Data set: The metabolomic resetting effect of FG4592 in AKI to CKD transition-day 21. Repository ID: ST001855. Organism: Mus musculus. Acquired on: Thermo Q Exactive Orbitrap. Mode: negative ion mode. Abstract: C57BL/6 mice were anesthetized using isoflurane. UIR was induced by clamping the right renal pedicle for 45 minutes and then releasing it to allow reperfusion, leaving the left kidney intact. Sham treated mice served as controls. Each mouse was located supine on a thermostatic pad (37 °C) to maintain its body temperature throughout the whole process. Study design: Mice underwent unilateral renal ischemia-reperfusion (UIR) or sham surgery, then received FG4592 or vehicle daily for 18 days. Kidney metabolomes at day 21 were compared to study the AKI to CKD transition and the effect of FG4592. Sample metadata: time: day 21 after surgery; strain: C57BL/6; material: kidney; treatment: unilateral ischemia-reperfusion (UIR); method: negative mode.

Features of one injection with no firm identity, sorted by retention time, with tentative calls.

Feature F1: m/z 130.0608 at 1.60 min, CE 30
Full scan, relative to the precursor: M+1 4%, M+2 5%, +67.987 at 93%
1. 88.0388	100 C3H6NO2- (CH2N2 lost)
Result: Likely formula C4H9N3O2 ([M-H]-, ion C4H8N3O2-). Likely class: Carboxylic acids and derivatives. This scan alone may not settle the call. (p = 0.92).
Chance of each structure for C4H9N3O2 [M-H]-: 0.25 Creatine, CN(CC(=O)O)C(=N)N; 0.12 2-carbamimidamidopropanoic acid, CC(NC(=N)N)C(=O)O; 0.63 other

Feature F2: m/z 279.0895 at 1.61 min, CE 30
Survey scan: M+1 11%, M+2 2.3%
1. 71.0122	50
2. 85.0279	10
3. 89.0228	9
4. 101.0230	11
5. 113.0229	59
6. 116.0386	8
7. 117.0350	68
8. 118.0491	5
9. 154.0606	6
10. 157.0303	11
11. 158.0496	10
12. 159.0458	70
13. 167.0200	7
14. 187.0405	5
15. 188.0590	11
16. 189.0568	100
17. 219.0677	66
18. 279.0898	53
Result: Losses from the precursor: C2H4O2 to 219.0677, C6H10O5 to 117.0350. Small ions: 118.0491 C4H8NO3-, 89.0228 C3H5O3-, 71.0122 C3H3O2-. Candidate ion formulas, none certain: C12H12FN4O3-, score 0.19.

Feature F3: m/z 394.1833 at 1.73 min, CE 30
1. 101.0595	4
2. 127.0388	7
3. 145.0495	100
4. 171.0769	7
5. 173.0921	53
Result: Unknown. The spectrum may be mixed.

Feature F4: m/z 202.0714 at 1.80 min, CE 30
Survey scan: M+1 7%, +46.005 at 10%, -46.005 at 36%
1. 59.0122	9 C2H3O2- (C6H9NO3 lost)
2. 72.0076	100 C2H2NO2- (C6H10O3 lost)
3. 74.0229	7 C2H4NO2- (C6H8O3 lost)
4. 83.0120	13 C4H3O2- (C4H9NO3 lost)
5. 88.0386	15 C3H6NO2- (C5H6O3 lost)
6. 98.0230	16 C4H4NO2- (C4H8O3 lost)
7. 100.0386	7 C4H6NO2- (C4H6O3 lost)
8. 114.0546	21 C5H8NO2- (C3H4O3 lost)
9. 116.0699	13 C5H10NO2- (C3H2O3 lost)
10. 129.1017	19
11. 130.0860	11 C6H12NO2- (C2O3 lost)
12. 141.1022	21
13. 156.0654	26 C7H10NO3- (CH2O2 lost)
14. 157.0969	11
15. 158.0443	17 C6H8NO4- (C2H4O lost)
16. 158.0814	21 C7H12NO3- (CO2 lost)
17. 173.0924	72
18. 202.0719	45 C8H12NO5- precursor
Result: Tentative composition C8H12NO5-. (p = 0.77)

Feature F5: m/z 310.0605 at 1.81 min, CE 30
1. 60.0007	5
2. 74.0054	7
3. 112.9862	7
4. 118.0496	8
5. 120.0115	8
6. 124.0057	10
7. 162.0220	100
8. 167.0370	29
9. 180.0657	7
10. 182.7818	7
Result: Small ions: 118.0496 C4H8NO3-.

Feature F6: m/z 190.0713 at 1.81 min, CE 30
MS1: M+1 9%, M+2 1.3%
1. 58.0283	5 C2H4NO- (C5H8O4 lost)
2. 74.0232	6 C2H4NO2- (C5H8O3 lost)
3. 89.0229	5 C3H5O3- (C4H7NO2 lost)
4. 102.0546	29 C4H8NO2- (C3H4O3 lost)
5. 116.0161	4
6. 128.0340	6 C5H6NO3- (C2H6O2 lost)
7. 146.0447	100 C5H8NO4- (C2H4O lost)
8. 147.0484	3
9. 162.0221	4
10. 176.0108	6
11. 190.0716	15 C7H12NO5- precursor
Result: [M-H]- of C7H13NO5; best candidate, uncertain: N-lactoylthreonine, CC(O)C(=O)NC(C(=O)O)C(C)O. Likely class: Carboxylic acids and derivatives. (p = 0.66).
Chance of each structure for C7H13NO5 [M-H]-: 0.66 N-lactoylthreonine, CC(O)C(=O)NC(C(=O)O)C(C)O; 0.34 other

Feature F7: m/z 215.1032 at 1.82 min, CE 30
1. 59.0120	11 C2H3O2- (C7H12N2O2 lost)
2. 86.0232	21 C3H4NO2- (C6H11NO2 lost)
3. 87.0070	22 C3H3O3- (C6H12N2O lost)
4. 88.0381	7 C3H6NO2- (C6H9NO2 lost)
5. 94.0277	14 C5H4NO- (C4H11NO3 lost)
6. 99.9238	14
7. 120.0111	12
8. 129.0539	29 C6H9O3- (C3H6N2O lost)
9. 132.0112	97
10. 138.9584	6
11. 143.1177	100 C7H15N2O- (C2O3 lost)
12. 153.0661	10 C7H9N2O2- (C2H6O2 lost)
13. 162.9454	7
14. 169.0973	79 C8H13N2O2- (CH2O2 lost)
15. 171.0766	79 C7H11N2O3- (C2H4O lost)
16. 171.1130	98 C8H15N2O2- (CO2 lost)
17. 186.0393	7
18. 215.1033	77 C9H15N2O4- precursor
Result: Tentative composition C9H15N2O4-. (p = 0.73) The spectrum may be mixed.

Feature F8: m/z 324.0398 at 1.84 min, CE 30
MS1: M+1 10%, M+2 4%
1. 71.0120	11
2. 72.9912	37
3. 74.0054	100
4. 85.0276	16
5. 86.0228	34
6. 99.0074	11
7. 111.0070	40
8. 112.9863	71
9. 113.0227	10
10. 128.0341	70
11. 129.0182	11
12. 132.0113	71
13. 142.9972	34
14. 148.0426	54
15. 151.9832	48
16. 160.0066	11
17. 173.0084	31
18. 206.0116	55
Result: Small ions: 142.9972 C5H3O5-, 86.0228 C3H4NO2-, 72.9912 C2HO3-, 71.0120 C3H3O2-. Candidate ion formulas, none certain: C10H14NO9S-, score 0.13.

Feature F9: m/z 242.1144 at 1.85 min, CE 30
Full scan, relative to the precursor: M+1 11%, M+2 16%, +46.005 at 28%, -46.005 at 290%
1. 59.0117	13
2. 78.9573	13
3. 93.0441	77 C5H5N2- (C5H11NO4 lost)
4. 95.9700	15
5. 109.0391	65 C5H5N2O- (C5H11NO3 lost)
6. 110.0235	100 C5H4NO2- (C5H12N2O2 lost)
7. 127.0486	15 C5H7N2O2- (C5H9NO2 lost)
8. 131.0811	28 C5H11N2O2- (C5H5NO2 lost)
9. 137.0341	30 C6H5N2O2- (C4H11NO2 lost)
10. 140.0334	15 C6H6NO3- (C4H10N2O lost)
11. 153.0291	18 C6H5N2O3- (C4H11NO lost)
12. 173.1034	30
13. 183.0390	19 C7H7N2O4- (C3H9N lost)
14. 200.0548	20
15. 211.1107	19
16. 223.8040	14
Result: Tentative composition C10H16N3O4-. This ion alone may not settle the call. (p = 0.87)

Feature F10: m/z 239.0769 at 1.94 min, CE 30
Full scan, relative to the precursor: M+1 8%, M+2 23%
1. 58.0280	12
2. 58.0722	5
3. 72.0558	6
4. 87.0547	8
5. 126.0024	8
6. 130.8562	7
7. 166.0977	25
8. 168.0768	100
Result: Small ions: 87.0547 C3H7N2O-, 58.0280 C2H4NO-. Candidate ion formulas, none certain: C9H11N4O4-, score 0.43.

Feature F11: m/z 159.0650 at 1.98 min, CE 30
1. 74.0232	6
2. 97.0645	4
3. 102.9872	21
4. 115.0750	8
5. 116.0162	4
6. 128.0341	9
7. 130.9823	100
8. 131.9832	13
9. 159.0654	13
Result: Tentative composition C7H11O4-. Much of the strong signal is not assigned to this ion. The spectrum may be mixed.

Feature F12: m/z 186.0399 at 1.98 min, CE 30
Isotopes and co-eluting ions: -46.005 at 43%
1. 59.0120	6 C2H3O2- (C5H5NO3 lost)
2. 68.0490	82 C4H6N- (C3H2O5 lost)
3. 84.0436	5 C4H6NO- (C3H2O4 lost)
4. 112.0390	100 C5H6NO2- (C2H2O3 lost)
5. 114.0547	6 C5H8NO2- (C2O3 lost)
6. 115.0384	7 C5H7O3- (C2HNO2 lost)
7. 115.0747	6
8. 124.0388	6 C6H6NO2- (CH2O3 lost)
9. 125.0592	6
10. 125.0959	48
11. 141.0905	16
12. 142.0497	55 C6H8NO3- (CO2 lost)
13. 142.0858	5
14. 143.0811	19
15. 143.1174	5
16. 145.0975	44
17. 166.9832	5
18. 169.0493	5
Result: Tentative composition C7H8NO5-. (p = 0.76)

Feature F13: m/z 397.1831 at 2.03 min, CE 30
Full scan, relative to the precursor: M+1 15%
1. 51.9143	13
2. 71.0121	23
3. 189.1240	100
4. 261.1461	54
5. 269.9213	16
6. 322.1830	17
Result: Small ions: 71.0121 C3H3O2-.

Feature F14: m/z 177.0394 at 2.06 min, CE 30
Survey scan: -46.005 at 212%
1. 59.0121	8 C2H3O2- (C4H6O4 lost)
2. 71.0119	8 C3H3O2- (C3H6O4 lost)
3. 72.9915	100 C2HO3- (C4H8O3 lost)
4. 75.0071	68 C2H3O3- (C4H6O3 lost)
5. 78.9573	9
6. 80.9761	6
7. 85.0281	42 C4H5O2- (C2H4O4 lost)
8. 86.0229	11
9. 87.0072	42 C3H3O3- (C3H6O3 lost)
10. 89.0227	7 C3H5O3- (C3H4O3 lost)
11. 99.0067	7 C4H3O3- (C2H6O3 lost)
12. 129.0178	33 C5H5O4- (CH4O2 lost)
13. 134.0601	44
14. 150.0218	72
15. 159.0281	9 C6H7O5- (H2O lost)
Result: Tentative composition C6H9O6-. (p = 0.78)

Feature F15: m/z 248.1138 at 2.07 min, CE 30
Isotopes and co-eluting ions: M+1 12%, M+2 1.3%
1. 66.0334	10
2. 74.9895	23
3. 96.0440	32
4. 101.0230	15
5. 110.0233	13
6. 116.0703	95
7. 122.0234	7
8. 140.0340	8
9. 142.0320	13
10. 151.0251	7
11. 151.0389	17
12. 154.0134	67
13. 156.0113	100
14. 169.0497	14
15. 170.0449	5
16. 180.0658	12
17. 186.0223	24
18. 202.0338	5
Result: Ion formula C10H18NO6-; adduct and structure open. This scan alone may not settle the call. Much of the strong signal is not assigned to this ion.
